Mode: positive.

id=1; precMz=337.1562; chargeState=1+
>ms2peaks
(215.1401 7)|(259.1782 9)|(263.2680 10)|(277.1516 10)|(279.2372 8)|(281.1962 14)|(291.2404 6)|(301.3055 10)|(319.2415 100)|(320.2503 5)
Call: Tentative composition C23H22NaO+. This ion alone may not settle the call. It comes off at 19.2 min.

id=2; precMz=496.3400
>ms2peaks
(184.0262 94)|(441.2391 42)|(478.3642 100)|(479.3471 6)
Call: Tentative composition C24H51NO7P+. A better scan would help confirm this. Much of the strong signal is not assigned to this ion. It comes off at 20.0 min.

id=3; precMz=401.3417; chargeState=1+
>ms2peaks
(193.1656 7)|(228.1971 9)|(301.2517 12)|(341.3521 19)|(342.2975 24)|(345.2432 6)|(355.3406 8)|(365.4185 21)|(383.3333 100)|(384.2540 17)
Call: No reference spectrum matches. Ranked ion formulas (unconfirmed): C27H45O2+, score 0.71. Assuming C27H45O2+: fragments: 383.3333 C27H43O+, 301.2517 C21H33O+. Mass differences fit H2O to 383.3333. It comes off at 21.3 min.

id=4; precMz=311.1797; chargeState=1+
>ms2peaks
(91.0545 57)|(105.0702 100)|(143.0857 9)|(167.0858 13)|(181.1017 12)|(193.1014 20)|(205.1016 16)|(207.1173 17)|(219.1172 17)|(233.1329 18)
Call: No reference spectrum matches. Ranked ion formulas (unconfirmed): C24H23+, score 0.70; C16H27N2O2S+, score 0.17. Assuming C24H23+: assigned ions: 233.1329 C18H17+, 219.1172 C17H15+, 207.1173 C16H15+, 205.1016 C16H13+, 193.1014 C15H13+, 181.1017 C14H13+, 167.0858 C13H11+, 143.0857 C11H11+, 105.0702 C8H9+, 91.0545 C7H7+. Mass differences fit C6H6 to 233.1329. It comes off at 19.9 min.

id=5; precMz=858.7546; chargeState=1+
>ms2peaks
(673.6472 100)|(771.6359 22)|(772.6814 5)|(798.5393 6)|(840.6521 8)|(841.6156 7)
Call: Tentative composition C54H100NO6+. It comes off at 21.9 min.
Annotated peaks: 673.6472 C45H85O3+ | 772.6814 C49H90NO5+ loss of C5H10O

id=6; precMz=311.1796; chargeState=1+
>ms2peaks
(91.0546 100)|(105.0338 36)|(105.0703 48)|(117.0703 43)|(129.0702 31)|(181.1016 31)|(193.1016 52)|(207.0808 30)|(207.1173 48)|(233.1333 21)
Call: Tentative composition C24H23+. It comes off at 18.8 min.
Annotated peaks: 91.0546 C7H7+ | 105.0703 C8H9+ | 117.0703 C9H9+ | 129.0702 C10H9+ | 181.1016 C14H13+ | 193.1016 C15H13+ | 207.1173 C16H15+ | 233.1333 C18H17+ loss of C6H6

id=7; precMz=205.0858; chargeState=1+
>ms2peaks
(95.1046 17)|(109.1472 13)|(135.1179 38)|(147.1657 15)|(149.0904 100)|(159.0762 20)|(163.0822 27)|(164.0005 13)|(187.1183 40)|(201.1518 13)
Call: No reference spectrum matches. No formula scored well. It comes off at 21.1 min.

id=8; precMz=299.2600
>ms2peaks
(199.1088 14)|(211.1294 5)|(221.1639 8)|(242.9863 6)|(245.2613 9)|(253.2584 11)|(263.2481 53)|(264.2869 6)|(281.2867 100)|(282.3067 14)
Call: Tentative composition C18H35O3+. A better scan would help confirm this. Much of the strong signal is not assigned to this ion. It comes off at 19.8 min.

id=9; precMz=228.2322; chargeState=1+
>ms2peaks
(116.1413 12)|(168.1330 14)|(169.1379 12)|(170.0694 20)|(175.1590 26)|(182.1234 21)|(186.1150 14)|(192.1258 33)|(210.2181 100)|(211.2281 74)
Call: Tentative composition C14H30NO+. It comes off at 20.5 min.

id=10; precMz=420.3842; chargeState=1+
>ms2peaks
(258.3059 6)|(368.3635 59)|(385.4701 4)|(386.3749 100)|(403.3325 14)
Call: Tentative composition C27H50NO2+. A better scan would help confirm this. It comes off at 21.8 min.

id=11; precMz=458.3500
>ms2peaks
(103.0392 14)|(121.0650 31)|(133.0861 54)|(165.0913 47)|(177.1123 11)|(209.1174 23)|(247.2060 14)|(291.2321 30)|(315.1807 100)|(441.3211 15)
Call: Tentatively CCCCCCC(C)(C)c1ccc(OCCOCCOCCOCCOCCO)cc1 or a related isomer (C25H44O6, [M+NH4]+). It comes off at 18.8 min.
Annotated peaks: 103.0392 C4H7O3+ | 121.0650 C8H9O+ | 165.0913 C10H13O2+ | 209.1174 C12H17O3+ | 247.2060 C17H27O+ | 315.1807 C16H27O6+ | 441.3211 C25H45O6+ loss of NH3
Chance of each structure for C25H44O6 [M+NH4]+: CCCCCCC(C)(C)c1ccc(OCCOCCOCCOCCOCCO)cc1 42% | CCCCCCCCCc1ccc(OCCOCCOCCOCCOCCO)cc1 11% | CCCCCC(C)(CC)c1ccc(OCCOCCOCCOCCOCCO)cc1 4% | CCC(C)CCC(CC)c1ccc(OCCOCCOCCOCCOCCO)cc1 4% | something else 39%

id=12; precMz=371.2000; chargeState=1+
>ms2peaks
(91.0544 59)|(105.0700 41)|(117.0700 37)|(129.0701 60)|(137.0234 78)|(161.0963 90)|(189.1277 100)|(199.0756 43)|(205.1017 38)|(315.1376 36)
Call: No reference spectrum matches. Ranked ion formulas (unconfirmed): C18H31N2O4S+, score 0.30. Mass differences fit C4H8 to 315.1376. Fragments with one fitting formula: 129.0701 C10H9+, 117.0700 C9H9+, 105.0700 C8H9+, 91.0544 C7H7+. It comes off at 20.5 min.

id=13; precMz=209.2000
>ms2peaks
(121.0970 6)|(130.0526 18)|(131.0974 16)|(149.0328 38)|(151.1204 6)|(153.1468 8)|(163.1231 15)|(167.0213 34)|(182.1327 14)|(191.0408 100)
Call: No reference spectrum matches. No formula scored well. It comes off at 19.1 min.

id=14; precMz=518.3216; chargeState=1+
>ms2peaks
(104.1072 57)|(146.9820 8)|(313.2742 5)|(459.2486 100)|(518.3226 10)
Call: Probably LPC 16:0, C24H50NO7P, as [M+Na]+. It comes off at 21.4 min.
Annotated peaks: 104.1072 C5H14NO+ | 146.9820 C2H5NaO4P+ | 313.2742 C19H37O3+ | 459.2486 C21H41NaO7P+ loss of C3H9N | 518.3226 C24H50NNaO7P+ precursor

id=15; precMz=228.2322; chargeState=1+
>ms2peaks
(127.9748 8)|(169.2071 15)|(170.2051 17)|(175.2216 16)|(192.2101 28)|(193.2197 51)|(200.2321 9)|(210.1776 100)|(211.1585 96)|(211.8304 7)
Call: Tentative composition C14H30NO+. Much of the strong signal is not assigned to this ion. It comes off at 19.3 min.

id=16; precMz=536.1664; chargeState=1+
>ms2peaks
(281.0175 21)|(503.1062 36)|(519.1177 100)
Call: Reads as siloxane background ion. A better scan would help confirm this. It comes off at 19.8 min.

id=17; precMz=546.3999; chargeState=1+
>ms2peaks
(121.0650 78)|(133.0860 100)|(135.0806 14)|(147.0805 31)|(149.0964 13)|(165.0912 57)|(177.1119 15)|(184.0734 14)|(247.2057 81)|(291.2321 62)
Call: Likely formula C29H52O8 ([M+NH4]+, ion C29H56NO8+). It comes off at 19.1 min.
Annotated peaks: 121.0650 C8H9O+ | 135.0806 C9H11O+ | 147.0805 C10H11O+ | 149.0964 C10H13O+ | 165.0912 C10H13O2+ | 184.0734 C9H12O4+• | 247.2057 C17H27O+ | 291.2321 C19H31O2+
Chance of each structure for C29H52O8 [M+NH4]+: CCCCCCCCCc1ccc(OCCOCCOCCOCCOCCOCCOCCO)cc1 19% | CCCCCCC(C)(C)c1ccc(OCCOCCOCCOCCOCCOCCOCCO)cc1 7% | something else 74%

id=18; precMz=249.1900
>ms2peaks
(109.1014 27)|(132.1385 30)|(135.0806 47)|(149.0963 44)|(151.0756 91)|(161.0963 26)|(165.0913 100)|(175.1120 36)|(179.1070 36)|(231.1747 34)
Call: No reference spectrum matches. No formula scored well. It comes off at 19.0 min.

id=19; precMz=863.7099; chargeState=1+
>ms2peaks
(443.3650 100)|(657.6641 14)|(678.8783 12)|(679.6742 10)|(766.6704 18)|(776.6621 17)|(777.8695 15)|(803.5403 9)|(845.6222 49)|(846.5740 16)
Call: Tentative composition C54H96NaO6+. This ion alone may not settle the call. It comes off at 21.8 min.

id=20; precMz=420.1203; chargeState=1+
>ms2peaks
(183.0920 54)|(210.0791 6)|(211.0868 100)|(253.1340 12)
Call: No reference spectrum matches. Ranked ion formulas (unconfirmed): C22H18N3O6+, score 0.08. It comes off at 18.6 min.

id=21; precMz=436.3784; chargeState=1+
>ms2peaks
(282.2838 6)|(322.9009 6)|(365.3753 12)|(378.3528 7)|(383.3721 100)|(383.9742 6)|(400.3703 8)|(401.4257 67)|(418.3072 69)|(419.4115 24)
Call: Tentative composition C27H50NO3+. A better scan would help confirm this. Much of the strong signal is not assigned to this ion. It comes off at 21.2 min.

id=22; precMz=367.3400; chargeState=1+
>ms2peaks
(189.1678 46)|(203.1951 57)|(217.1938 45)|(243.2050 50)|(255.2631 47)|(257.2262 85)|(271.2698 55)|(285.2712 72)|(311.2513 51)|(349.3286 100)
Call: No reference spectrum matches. No formula scored well. Mass differences fit H2O to 349.3286. It comes off at 21.6 min.

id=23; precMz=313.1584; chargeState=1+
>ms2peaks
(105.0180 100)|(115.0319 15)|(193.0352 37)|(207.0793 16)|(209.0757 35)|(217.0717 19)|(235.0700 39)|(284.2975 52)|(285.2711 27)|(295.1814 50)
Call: Composition C23H21O+; not identified further. A better scan would help confirm this. Much of the strong signal is not assigned to this ion. It comes off at 21.1 min.

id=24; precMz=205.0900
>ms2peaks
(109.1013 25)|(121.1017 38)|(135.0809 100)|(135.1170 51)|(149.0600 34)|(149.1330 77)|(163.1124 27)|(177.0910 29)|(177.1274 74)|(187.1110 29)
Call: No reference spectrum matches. No formula scored well. Fragments with one fitting formula: 109.1013 C8H13+. It comes off at 19.0 min.

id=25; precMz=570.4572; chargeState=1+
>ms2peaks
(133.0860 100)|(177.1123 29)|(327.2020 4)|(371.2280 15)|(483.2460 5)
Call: Likely formula C29H60O9 ([M+NH4]+, ion C29H64NO9+). Likely class: Organooxygen compounds. It comes off at 21.5 min.
Annotated peaks: 133.0860 C6H13O3+ | 177.1123 C8H17O4+ | 327.2020 C14H31O8+ | 371.2280 C16H35O9+
Chance of each structure for C29H60O9 [M+NH4]+: CCCCCCCCCCCCCOCCOCCOCCOCCOCCOCCOCCOCCO 43% | CCCCCCCCCCCC(C)OCCOCCOCCOCCOCCOCCOCCOCCO 15% | CC(C)CCCCCCCCCCOCCOCCOCCOCCOCCOCCOCCOCCO 5% | something else 37%

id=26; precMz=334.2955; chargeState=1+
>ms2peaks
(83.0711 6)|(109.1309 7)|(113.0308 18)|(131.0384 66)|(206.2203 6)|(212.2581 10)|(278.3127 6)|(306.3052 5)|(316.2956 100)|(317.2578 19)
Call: Composition C18H40NO4+; not identified further. A better scan would help confirm this. Much of the strong signal is not assigned to this ion. It comes off at 20.1 min.

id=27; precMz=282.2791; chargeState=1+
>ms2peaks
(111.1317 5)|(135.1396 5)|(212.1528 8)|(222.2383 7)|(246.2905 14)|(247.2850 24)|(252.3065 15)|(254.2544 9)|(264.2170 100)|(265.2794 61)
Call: Tentative composition C18H36NO+. Much of the strong signal is not assigned to this ion. It comes off at 21.0 min.

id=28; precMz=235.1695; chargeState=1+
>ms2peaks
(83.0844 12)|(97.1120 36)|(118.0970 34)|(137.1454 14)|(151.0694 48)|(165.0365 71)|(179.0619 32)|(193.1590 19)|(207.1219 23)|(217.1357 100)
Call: Composition C15H23O2+; not identified further. A better scan would help confirm this. Much of the strong signal is not assigned to this ion. It comes off at 20.3 min.

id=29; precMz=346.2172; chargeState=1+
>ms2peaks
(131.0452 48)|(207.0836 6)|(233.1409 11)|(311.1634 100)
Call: Tentative composition C24H28NO+. A better scan would help confirm this. Much of the strong signal is not assigned to this ion. It comes off at 18.9 min.

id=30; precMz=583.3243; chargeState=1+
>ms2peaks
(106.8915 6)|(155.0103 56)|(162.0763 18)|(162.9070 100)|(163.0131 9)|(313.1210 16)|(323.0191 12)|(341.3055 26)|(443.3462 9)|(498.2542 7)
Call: Tentative composition C27H52O11P+. A better scan would help confirm this. Much of the strong signal is not assigned to this ion. It comes off at 21.6 min.

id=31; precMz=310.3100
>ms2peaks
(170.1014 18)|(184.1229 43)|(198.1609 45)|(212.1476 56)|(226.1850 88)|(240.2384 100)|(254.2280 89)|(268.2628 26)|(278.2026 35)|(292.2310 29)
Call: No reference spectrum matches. No formula scored well. Mass differences fit C3H6 to 268.2628. It comes off at 21.4 min.

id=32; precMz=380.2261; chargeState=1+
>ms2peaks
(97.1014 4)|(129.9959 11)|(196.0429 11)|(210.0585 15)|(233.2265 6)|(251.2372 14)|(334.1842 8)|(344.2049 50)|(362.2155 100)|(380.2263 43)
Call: Tentative composition C21H34NO3S+. It comes off at 20.1 min.
Annotated peaks: 97.1014 C7H13+ | 129.9959 C4H4NO2S+ | 196.0429 C9H10NO2S+ | 210.0585 C10H12NO2S+ | 233.2265 C17H29+ | 251.2372 C17H31O+ | 334.1842 C19H28NO2S+ loss of C2H6O | 344.2049 C21H30NOS+ loss of 2 H2O | 362.2155 C21H32NO2S+ loss of H2O | 380.2263 C21H34NO3S+ precursor

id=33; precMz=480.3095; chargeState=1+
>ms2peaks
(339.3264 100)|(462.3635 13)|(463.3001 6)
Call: Tentative composition C23H47NO7P+. Likely class: Glycerophospholipids. A better scan would help confirm this. It comes off at 21.6 min.
Annotated peaks: 339.3264 C22H43O2+

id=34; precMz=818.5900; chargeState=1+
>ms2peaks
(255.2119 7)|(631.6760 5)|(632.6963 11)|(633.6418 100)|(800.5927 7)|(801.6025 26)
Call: Tentative composition C44H85NO10P+. It comes off at 20.3 min.
Annotated peaks: 255.2119 C19H27+

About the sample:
Organism or sample type: Homo sapiens
Acquired on: LTQ Orbitrap Velos
Sample metadata: extract: MPLEx chloroform/methanol, lipid phase; method: lipidomics, positive mode, LC-MS/MS, LTQ Orbitrap Velos; treatment: mock infection; material: primary human airway epithelial cells; time: 0 h
Project: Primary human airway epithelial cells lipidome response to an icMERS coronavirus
